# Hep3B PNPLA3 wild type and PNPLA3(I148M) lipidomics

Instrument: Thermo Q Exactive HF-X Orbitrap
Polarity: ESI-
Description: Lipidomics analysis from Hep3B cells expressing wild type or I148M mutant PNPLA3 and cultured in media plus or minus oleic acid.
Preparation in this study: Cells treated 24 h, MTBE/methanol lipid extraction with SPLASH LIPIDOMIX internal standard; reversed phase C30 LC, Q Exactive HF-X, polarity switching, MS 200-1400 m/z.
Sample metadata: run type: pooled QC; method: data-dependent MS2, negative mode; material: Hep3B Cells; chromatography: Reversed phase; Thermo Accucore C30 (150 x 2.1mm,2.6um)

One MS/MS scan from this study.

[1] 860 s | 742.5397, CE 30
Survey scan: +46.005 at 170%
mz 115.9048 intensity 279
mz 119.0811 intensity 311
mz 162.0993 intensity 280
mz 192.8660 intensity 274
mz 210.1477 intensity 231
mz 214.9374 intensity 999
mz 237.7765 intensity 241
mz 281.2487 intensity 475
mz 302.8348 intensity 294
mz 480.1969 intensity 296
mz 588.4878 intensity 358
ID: Tentative composition C41H77NO8P-.
